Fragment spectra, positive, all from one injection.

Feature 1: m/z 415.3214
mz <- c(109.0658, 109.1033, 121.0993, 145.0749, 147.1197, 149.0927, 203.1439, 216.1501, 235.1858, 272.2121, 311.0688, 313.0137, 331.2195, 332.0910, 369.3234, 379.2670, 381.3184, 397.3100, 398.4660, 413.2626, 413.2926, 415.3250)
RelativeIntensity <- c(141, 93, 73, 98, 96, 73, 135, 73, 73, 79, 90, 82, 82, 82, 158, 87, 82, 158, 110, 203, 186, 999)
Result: Best ion formula, uncertain: C27H43O3+. Retention 9.3 min.

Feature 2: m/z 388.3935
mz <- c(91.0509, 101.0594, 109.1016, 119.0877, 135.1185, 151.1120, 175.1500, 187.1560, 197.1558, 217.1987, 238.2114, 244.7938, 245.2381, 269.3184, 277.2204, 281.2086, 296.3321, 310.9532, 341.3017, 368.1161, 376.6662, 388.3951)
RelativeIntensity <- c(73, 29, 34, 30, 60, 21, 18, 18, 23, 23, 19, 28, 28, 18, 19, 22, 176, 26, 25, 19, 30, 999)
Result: [M]+ of C27H50N; a weak lead is N-Benzyldimethylstearyl ammonium, CCCCCCCCCCCCCCCCCC[N+](C)(C)Cc1ccccc1 or something close to it. Retention 10.3 min.

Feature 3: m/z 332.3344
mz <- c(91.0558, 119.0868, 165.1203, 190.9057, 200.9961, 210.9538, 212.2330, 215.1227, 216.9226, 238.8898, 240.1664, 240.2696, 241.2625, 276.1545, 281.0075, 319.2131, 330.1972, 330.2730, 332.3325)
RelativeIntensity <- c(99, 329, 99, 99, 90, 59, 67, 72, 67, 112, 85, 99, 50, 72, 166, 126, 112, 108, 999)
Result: The ion is C23H42N+. A better scan would help confirm this. Retention 13.3 min.

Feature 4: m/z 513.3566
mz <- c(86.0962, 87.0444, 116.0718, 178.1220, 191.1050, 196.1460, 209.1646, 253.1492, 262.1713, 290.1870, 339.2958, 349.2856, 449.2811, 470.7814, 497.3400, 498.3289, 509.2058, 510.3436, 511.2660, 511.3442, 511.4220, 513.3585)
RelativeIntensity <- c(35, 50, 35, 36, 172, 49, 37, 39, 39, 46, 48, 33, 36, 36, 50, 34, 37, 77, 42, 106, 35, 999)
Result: Small ions: 116.0718 C5H10NO2+, 87.0444 C4H7O2+, 86.0962 C5H12N+. Possible markers: 86.0962 (leucine or isoleucine immonium). Retention 10.4 min.

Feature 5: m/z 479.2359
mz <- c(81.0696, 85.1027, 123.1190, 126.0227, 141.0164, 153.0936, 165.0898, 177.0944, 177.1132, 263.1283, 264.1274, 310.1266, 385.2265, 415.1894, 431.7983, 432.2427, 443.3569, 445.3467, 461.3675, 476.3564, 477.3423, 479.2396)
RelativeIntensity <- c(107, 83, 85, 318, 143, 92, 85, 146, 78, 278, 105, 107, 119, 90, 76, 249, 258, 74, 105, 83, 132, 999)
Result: Small ions: 85.1027 C6H13+. Retention 8.8 min.

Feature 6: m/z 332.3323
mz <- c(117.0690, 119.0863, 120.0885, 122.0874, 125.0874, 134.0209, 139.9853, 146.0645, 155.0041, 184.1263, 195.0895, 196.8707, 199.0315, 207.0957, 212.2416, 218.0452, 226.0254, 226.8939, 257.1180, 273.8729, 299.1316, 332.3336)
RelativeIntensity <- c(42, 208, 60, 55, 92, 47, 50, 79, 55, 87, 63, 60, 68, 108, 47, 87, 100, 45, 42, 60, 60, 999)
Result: Best ion formula, uncertain: C23H42N+. A better scan would help confirm this. Retention 11.0 min.

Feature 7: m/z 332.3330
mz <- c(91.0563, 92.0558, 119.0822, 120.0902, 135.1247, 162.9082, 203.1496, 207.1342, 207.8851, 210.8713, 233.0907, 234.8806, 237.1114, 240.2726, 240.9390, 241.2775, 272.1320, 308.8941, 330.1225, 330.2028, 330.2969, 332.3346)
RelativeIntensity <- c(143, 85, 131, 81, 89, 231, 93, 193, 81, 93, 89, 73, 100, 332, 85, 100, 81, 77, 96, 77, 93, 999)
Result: Best ion formula, uncertain: C23H42N+. Retention 11.7 min.

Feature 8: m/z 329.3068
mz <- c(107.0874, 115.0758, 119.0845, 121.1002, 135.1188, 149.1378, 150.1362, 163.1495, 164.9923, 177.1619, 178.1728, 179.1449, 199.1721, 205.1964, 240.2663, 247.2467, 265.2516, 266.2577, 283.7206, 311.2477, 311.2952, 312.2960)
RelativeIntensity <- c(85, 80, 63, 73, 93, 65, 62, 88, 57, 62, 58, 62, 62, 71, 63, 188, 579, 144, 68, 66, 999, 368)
label <- c(NA, "C6H11O2+", "C9H11+", "C9H13+", NA, NA, NA, "C12H19+", NA, "C13H21+", NA, NA, NA, NA, NA, NA, "C18H33O+", NA, NA, NA, "C20H39O2+", NA)
Result: The ion is C20H41O3+. A better scan would help confirm this. (p = 0.95). Retention 10.4 min.
Possible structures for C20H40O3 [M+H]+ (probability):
  Glycol stearate, CCCCCCCCCCCCCCCCCC(=O)OCCO: 0.20
  omega-hydroxy-3,7,11,15-tetramethyl-hexadecanoate, CC(CO)CCCC(C)CCCC(C)CCCC(C)CC(=O)O: 0.07
  3-hydroxyeicosanoate, CCCCCCCCCCCCCCCCCC(O)CC(=O)O: 0.04
  other: 0.69

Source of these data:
Organism or sample type: Mus musculus
Mass spectrometer: maXis
Study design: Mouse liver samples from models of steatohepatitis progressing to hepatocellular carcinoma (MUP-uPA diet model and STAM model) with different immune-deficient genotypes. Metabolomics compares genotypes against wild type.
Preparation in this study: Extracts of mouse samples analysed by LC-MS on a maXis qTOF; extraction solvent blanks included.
Model: MUP-uPA
Project: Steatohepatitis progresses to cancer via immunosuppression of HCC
